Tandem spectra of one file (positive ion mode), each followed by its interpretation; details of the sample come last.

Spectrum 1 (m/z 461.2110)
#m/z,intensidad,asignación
310.175,19,
252.135,6,
247.128,7,C8H20N2NaO5+
243.101,9,
242.186,12,
242.100,100,C9H17NNaO5+
225.160,7,C12H21N2O2+
213.123,23,C10H17N2O3+
195.112,4,
155.081,35,C7H11N2O2+
127.086,15,
Best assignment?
Best ion formula, uncertain: C18H34N2NaO10+. This ion alone may not settle the call. Retention time: 0.7 min.

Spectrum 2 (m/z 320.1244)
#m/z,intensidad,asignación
243.071,4,
215.078,5,
205.100,6,
189.074,6,
188.070,100,C11H10NO2+
171.095,7,
170.061,12,
169.077,7,C11H9N2+
159.091,38,C10H11N2+
158.083,12,C10H10N2+•
146.060,64,C9H8NO+
144.079,18,
143.046,7,
132.083,19,
130.066,29,C9H8N+
127.037,5,
118.065,8,C8H8N+
What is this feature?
[M+H]+ of C15H17N3O5; a weak lead is aspartyltryptophan, NC(CC(=O)O)C(=O)NC(Cc1c[nH]c2ccccc12)C(=O)O or something close to it. Retention time: 1.9 min.
Structure candidates for C15H17N3O5 [M+H]+, most likely first: aspartyltryptophan, NC(CC(=O)O)C(=O)NC(Cc1c[nH]c2ccccc12)C(=O)O (0.62); NC(CC(=O)NC(Cc1c[nH]c2ccccc12)C(=O)O)C(=O)O (0.04); none of these (0.34)

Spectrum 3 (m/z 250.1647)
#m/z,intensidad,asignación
233.157,8,
232.154,100,C11H22NO4+ (loss of H2O)
214.144,25,C11H20NO3+ (loss of 2 H2O)
195.112,30,
178.136,5,
176.091,30,C7H14NO4+ (loss of C4H10O)
176.066,4,
172.134,8,C9H18NO2+ (loss of C2H6O3)
170.117,8,
167.118,17,
166.086,5,C9H12NO2+ (loss of C2H12O3)
158.082,9,
142.125,4,
140.074,4,
138.053,5,
137.049,7,
136.074,8,
129.103,7,
127.041,7,
125.072,11,
121.053,5,
120.078,10,
114.065,25,
110.072,18,
84.045,8,C4H6NO+
Which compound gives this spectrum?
Best ion formula, uncertain: C11H24NO5+. A better scan would help confirm this. Retention time: 0.5 min.
Structure candidates for C11H23NO5 [M+H]+, most likely first: 1-butyl-2,6-bis(hydroxymethyl)piperidine-3,4,5-triol, CCCCN1C(CO)C(O)C(O)C(O)C1CO (0.28); none of these (0.72)

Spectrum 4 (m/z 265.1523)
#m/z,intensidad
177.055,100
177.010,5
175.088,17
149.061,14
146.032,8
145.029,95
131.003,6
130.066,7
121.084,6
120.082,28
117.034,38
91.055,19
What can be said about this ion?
Not annotated. Retention time: 2.1 min.

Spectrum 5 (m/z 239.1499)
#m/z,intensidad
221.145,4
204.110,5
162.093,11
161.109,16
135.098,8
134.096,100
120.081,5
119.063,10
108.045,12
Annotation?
Tentative formulas, best first: C11H19N4O2+, score 0.14. Fragments with one fitting formula: 134.096 C9H12N+, 120.081 C8H10N+, 108.045 C6H6NO+. Retention time: 1.3 min.

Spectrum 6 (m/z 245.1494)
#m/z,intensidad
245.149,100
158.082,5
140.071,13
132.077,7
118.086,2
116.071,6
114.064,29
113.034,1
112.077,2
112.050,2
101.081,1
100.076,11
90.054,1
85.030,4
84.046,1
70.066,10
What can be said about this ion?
Best ion formula, uncertain: C11H21N2O4+. Retention time: 0.4 min.

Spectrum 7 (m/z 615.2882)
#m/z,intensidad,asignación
615.286,100,C28H39N8O8+ (precursor)
453.200,5,
452.225,20,C19H30N7O6+
406.221,5,
404.217,6,
355.188,5,
345.145,10,C18H21N2O5+
321.155,5,C14H25O8+
289.161,8,
275.152,6,C16H21NO3+•
271.153,15,
254.126,17,C10H16N5O3+
197.107,10,C13H13N2+
136.074,11,
What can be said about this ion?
Best ion formula, uncertain: C28H39N8O8+. Retention time: 1.2 min.

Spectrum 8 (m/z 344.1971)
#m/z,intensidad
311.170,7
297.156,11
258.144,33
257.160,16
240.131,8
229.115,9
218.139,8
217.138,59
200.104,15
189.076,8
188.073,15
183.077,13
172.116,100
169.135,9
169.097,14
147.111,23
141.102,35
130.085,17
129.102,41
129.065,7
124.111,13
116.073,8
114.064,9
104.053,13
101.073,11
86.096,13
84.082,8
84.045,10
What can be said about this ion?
Fragments with one fitting formula: 129.102 C6H13N2O+, 86.096 C5H12N+, 84.045 C4H6NO+. Retention time: 0.9 min.

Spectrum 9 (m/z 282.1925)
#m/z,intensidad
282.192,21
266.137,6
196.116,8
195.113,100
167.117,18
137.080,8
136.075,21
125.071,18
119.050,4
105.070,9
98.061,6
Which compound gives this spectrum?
Tentative formulas, best first: C13H24N5O2+, score 0.25. Fragments with one fitting formula: 125.071 C6H9N2O+, 105.070 C8H9+. Retention time: 0.7 min.

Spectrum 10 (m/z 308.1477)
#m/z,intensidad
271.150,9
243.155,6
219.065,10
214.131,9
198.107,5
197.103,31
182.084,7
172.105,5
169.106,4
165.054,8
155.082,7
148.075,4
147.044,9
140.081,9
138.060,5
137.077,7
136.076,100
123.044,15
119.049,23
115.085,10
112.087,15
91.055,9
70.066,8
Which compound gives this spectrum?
Fragments with one fitting formula: 155.082 C7H11N2O2+, 140.081 C6H10N3O+, 136.076 C8H10NO+, 123.044 C7H7O2+. Often a marker: 136.076 (tyrosine immonium); isomers are possible. Retention time: 1.2 min.

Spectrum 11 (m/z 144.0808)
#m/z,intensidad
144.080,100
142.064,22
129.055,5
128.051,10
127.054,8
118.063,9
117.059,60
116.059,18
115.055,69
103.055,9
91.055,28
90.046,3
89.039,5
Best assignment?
The ion is C10H10N+. Retention time: 1.3 min.

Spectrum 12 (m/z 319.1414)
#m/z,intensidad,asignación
319.143,6,C15H19N4O4+ (precursor)
278.140,5,
277.132,10,
255.133,6,
232.125,5,
231.124,51,C12H15N4O+ (loss of C3H4O3)
215.124,6,
214.093,15,
195.113,9,C10H15N2O2+
185.108,6,C12H13N2+
176.070,5,
174.078,6,
172.097,5,C8H14NO3+
164.072,8,C9H10NO2+
160.086,15,
156.079,26,
144.080,60,C10H10N+
136.076,10,C8H10NO+
127.040,18,C6H7O3+
123.063,7,
122.060,100,C7H8NO+
122.030,8,
110.072,26,C5H8N3+
What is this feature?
C15H19N4O4+; most likely C15H18N4O4 as [M+H]+. No structure assigned. Likely class: Carboxylic acids and derivatives. Retention time: 1.4 min.
Structure candidates for C15H18N4O4 [M+H]+, most likely first: CC(=O)c1cccn1CCC(=O)NC(Cc1cnc[nH]1)C(=O)O (in silico) (0.17); none of these (0.83)

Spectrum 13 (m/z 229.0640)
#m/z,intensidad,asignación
229.064,12,C9H13N2O3S+ (precursor)
227.138,21,
213.039,16,
212.037,100,C9H10NO3S+ (loss of NH3)
199.144,7,
186.059,10,C8H12NO2S+ (loss of HNCO)
181.096,8,
170.066,7,
159.031,4,
158.097,7,
158.028,55,C6H8NO2S+ (loss of C3H5NO)
143.075,5,
136.112,12,
131.019,5,
125.071,13,C6H9N2O+
114.055,9,C5H8NO2+
108.045,18,C6H6NO+
86.992,5,
86.061,8,
85.011,5,C4H5S+
82.065,5,C5H8N+
Best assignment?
C9H13N2O3S+; most likely C9H12N2O3S as [M+H]+. No structure assigned. Retention time: 2.1 min.

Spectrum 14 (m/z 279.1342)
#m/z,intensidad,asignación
195.113,14,C10H15N2O2+ (loss of C4H4O2)
137.079,8,
136.076,100,C8H10NO+
119.049,20,C8H7O+
116.071,25,C5H10NO2+
91.055,12,C7H7+
Best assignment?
[M+H]+ of C14H18N2O4; probably tyrosyl-proline, NC(Cc1ccc(O)cc1)C(=O)N1CCCC1C(=O)O or a near isomer. Retention time: 0.7 min.
Structure candidates for C14H18N2O4 [M+H]+, most likely first: tyrosyl-proline, NC(Cc1ccc(O)cc1)C(=O)N1CCCC1C(=O)O (0.76); none of these (0.24)

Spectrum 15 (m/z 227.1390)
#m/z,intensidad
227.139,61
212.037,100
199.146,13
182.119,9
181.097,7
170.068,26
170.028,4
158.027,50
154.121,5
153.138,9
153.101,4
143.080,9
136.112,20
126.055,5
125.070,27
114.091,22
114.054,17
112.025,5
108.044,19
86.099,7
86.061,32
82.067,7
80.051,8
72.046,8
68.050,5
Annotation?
The ion is C11H19N2O3+. A better scan would help confirm this. Retention time: 2.1 min.

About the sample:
Source given for the study: food metagenome
Acquired on: maXis
Study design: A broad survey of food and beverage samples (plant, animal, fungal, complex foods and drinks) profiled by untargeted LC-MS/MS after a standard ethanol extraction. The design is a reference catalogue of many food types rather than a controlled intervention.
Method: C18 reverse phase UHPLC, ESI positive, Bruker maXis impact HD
Study: GFOP - Food - Beverage - Data set 1
